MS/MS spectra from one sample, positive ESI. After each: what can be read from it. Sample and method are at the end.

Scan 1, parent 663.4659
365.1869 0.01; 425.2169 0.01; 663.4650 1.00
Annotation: Ion formula probably C33H68NaO11+. Another ion of the same compound would help confirm this. RT = 483 s

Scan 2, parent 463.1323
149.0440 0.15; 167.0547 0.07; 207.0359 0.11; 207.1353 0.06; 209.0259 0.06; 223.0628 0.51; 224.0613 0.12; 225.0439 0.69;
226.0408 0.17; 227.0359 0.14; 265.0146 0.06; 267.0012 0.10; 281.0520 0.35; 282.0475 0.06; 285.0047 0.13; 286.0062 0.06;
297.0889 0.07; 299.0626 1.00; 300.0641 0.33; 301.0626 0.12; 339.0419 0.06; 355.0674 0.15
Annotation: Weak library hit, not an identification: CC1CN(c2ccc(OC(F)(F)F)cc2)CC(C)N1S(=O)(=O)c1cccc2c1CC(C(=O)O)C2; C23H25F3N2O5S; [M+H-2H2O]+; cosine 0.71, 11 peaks. RT = 499 s

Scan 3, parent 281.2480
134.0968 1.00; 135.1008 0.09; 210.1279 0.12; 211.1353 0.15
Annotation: The ion is C18H33O2+. This scan alone may not settle the call. Much of the strong signal is not assigned to this ion. RT = 526 s

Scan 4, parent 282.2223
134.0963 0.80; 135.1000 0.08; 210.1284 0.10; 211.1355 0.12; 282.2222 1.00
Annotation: Tentatively N-phenyl-4-(2,4,4-trimethylpentan-2-yl)aniline, CC(C)(C)CC(C)(C)c1ccc(Nc2ccccc2)cc1 (C20H27N, [M+H]+). Likely class: Benzene and substituted derivatives. Confidence 0.58. RT = 527 s.
Annotated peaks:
  134.0963 C9H12N+ (loss of C11H16)
  210.1284 C15H16N+ (loss of C5H12)
  211.1355 C15H17N+•
  282.2222 precursor
Possible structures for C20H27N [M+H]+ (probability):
  N-phenyl-4-(2,4,4-trimethylpentan-2-yl)aniline, CC(C)(C)CC(C)(C)c1ccc(Nc2ccccc2)cc1: 58%
  DBDPA, CC(C)(C)c1ccc(Nc2ccc(C(C)(C)C)cc2)cc1: 10%
  4-(2-methylheptan-2-yl)-N-phenylaniline, CCCCCC(C)(C)c1ccc(Nc2ccccc2)cc1: 6%
  not listed: 26%

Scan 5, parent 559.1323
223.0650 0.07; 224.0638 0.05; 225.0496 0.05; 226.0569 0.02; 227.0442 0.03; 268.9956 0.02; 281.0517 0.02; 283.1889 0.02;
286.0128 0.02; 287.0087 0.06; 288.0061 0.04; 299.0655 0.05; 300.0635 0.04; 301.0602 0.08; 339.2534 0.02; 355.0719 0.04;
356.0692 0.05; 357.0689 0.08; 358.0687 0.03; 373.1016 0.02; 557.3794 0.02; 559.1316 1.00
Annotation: Unknown. RT = 536 s

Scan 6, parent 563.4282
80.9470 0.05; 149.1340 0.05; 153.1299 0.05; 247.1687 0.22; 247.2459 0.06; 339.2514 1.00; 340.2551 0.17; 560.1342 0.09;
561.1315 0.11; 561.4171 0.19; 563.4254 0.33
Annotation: C32H60NaO6+; most likely C32H60O6 as [M+Na]+. No structure assigned. This scan alone may not settle the call. Confidence 0.72. RT = 542 s.
Annotated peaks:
  247.1687 C16H23O2+
  563.4254 precursor

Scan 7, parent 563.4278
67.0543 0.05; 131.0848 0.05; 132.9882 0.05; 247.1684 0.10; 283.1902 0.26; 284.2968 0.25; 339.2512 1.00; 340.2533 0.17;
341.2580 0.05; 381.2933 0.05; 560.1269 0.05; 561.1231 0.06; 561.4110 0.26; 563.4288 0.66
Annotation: Ion formula probably C32H60NaO6+. Confidence 0.57. RT = 549 s.
Annotated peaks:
  67.0543 C5H7+
  131.0848 C10H11+
  247.1684 C16H23O2+
  283.1902 C16H27O4+
  563.4288 precursor

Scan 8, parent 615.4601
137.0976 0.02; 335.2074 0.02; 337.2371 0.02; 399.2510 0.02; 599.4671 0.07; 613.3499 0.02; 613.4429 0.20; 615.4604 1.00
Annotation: C36H64NaO6+; most likely C36H64O6 as [M+Na]+. No structure assigned. RT = 550 s

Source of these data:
Sample origin: Homo sapiens
MS platform: maXis
Study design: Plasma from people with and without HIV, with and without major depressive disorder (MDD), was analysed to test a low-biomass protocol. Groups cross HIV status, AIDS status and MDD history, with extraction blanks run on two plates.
Material: blood plasma
Clinical group: HIV-, Current MDD
Study: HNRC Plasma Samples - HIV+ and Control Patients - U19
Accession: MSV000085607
